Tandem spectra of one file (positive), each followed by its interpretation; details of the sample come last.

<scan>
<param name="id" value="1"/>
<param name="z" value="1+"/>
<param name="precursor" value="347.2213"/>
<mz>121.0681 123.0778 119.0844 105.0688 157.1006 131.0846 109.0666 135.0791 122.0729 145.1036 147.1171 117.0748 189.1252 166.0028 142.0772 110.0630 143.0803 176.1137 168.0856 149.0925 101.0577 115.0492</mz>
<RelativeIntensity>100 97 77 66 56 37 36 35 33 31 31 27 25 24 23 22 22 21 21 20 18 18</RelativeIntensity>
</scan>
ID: Ion formula probably C21H31O4+. Much of the strong signal is not assigned to this ion. Retention 21.3 min.

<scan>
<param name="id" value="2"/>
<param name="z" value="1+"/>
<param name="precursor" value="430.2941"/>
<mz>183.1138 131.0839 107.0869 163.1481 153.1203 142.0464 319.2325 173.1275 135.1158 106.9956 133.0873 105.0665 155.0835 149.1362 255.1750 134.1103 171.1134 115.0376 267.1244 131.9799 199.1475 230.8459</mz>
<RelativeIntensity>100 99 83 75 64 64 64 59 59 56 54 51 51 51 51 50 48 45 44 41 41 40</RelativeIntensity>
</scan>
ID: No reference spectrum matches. No confident formula. Low-mass fragments fit 171.1134 C8H15N2O2+, 163.1481 C12H19+. Retention 21.3 min.

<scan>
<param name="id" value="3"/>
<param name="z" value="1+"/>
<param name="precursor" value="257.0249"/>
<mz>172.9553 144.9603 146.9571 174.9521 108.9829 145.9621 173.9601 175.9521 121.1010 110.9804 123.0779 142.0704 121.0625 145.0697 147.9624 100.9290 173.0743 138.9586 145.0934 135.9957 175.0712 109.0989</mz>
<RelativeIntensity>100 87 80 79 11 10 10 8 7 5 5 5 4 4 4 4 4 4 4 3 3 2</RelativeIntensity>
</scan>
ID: Likely inorganic or metal-containing ion. Retention 21.4 min.

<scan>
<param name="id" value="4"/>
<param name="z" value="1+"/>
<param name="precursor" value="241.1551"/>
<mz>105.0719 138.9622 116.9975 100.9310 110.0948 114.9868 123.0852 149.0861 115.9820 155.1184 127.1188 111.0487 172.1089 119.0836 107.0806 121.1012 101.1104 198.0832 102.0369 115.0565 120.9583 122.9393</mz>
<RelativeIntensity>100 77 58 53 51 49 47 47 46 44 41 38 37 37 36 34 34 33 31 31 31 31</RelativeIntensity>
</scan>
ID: Ion formula probably C12H21N2O3+. This scan alone may not settle the call. Much of the strong signal is not assigned to this ion. Retention 21.4 min.

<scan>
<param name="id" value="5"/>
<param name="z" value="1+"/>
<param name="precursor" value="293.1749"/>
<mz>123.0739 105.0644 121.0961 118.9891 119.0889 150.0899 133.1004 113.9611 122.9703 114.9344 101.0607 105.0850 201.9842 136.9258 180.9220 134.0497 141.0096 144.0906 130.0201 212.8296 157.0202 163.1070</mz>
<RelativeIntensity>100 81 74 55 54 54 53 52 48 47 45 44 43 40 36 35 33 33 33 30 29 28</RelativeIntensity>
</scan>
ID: Ion formula probably C17H25O4+. Much of the strong signal is not assigned to this ion. Retention 21.5 min.

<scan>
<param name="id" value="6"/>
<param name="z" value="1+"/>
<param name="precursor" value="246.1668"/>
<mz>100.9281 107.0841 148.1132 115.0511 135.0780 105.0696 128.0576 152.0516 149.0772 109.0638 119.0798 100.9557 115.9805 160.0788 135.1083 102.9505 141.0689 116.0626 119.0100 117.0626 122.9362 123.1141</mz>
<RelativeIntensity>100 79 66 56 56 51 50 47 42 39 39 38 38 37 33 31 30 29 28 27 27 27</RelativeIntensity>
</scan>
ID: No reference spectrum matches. No confident formula. Retention 21.5 min.

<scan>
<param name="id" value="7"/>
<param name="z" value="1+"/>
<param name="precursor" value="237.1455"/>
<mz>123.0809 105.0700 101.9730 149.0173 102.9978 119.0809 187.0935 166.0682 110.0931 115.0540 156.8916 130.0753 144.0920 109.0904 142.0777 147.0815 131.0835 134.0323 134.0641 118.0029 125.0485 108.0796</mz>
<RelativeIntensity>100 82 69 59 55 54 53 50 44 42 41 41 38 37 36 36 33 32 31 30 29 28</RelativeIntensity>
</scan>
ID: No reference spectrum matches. No confident formula. Retention 21.5 min.

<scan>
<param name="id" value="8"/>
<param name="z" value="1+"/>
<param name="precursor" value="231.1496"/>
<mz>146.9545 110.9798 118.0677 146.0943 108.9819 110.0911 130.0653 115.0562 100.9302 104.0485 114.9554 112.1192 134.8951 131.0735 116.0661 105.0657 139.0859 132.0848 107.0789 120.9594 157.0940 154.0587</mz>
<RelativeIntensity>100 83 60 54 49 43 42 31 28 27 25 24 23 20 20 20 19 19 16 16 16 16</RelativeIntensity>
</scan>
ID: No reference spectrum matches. No confident formula. Low-mass fragments fit 130.0653 C9H8N+. Often a marker: 130.0653 (indole methylene); isomers are possible. Retention 21.6 min.

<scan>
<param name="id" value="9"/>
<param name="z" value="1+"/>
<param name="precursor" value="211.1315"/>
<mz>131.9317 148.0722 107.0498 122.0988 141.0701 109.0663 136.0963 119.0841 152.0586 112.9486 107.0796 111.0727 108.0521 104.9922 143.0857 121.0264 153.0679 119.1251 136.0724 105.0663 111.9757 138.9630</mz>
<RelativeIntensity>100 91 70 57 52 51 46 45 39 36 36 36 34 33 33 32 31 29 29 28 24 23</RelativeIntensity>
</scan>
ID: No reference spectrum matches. No confident formula. Precursor loses C3H9N to 152.0586. Retention 21.6 min.

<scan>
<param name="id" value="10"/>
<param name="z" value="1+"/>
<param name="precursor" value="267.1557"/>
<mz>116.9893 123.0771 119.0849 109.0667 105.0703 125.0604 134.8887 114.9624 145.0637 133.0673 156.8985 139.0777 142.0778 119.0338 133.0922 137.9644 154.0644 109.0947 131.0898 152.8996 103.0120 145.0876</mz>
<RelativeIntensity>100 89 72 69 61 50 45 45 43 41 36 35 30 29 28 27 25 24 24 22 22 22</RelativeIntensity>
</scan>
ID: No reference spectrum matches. No confident formula. Low-mass fragments fit 119.0338 C4H7O4+. Retention 21.7 min.

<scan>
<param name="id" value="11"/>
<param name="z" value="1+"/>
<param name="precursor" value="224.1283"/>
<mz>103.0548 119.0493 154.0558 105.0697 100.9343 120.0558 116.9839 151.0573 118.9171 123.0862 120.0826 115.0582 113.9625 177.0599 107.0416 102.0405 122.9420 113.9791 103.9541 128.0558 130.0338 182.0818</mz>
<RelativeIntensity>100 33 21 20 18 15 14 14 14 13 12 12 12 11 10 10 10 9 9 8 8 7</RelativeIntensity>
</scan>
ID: Ion formula probably C12H18NO3+. Retention 21.7 min.

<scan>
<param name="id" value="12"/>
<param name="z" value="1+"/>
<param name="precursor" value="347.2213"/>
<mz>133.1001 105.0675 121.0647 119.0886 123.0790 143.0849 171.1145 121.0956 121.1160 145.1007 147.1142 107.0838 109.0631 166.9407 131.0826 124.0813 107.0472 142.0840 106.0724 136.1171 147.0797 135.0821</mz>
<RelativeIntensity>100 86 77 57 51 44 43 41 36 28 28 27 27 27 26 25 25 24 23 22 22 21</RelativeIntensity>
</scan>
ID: Ion formula probably C21H31O4+. Much of the strong signal is not assigned to this ion. Retention 21.7 min.

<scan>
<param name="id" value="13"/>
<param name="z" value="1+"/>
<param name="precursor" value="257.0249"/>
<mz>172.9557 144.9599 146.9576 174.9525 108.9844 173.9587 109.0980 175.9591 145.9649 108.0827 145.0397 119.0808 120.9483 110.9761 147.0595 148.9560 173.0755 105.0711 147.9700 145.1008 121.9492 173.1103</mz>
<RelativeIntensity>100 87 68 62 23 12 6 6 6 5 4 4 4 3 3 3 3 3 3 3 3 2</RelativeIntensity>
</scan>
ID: Likely inorganic or metal-containing ion. Retention 21.9 min.

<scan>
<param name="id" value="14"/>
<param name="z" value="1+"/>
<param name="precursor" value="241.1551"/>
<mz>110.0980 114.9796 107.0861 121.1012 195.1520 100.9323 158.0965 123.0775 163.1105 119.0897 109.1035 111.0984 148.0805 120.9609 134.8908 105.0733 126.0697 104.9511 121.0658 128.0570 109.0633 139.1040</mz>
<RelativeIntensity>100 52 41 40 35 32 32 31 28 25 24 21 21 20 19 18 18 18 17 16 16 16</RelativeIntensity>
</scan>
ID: Ion formula probably C12H21N2O3+. This scan alone may not settle the call. Much of the strong signal is not assigned to this ion. Retention 21.9 min.

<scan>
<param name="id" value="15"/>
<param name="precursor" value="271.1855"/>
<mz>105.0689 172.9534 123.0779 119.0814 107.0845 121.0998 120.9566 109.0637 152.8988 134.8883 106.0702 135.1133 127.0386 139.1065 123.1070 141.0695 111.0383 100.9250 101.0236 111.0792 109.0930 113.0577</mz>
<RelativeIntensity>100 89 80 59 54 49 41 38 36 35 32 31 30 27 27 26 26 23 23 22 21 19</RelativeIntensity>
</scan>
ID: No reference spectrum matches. No confident formula. Low-mass fragments fit 135.1133 C5H15N2O2+. Retention 21.9 min.

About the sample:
Listed for the study as a whole: rat, mouse
Mass spectrometer: 6530 QTOF/MS
Preparation in this study: Plasma samples from orally dosed animals analysed by LC-MS/MS on an Agilent 6530 QTOF.
Material: plasma
Time: 4 h
Dataset: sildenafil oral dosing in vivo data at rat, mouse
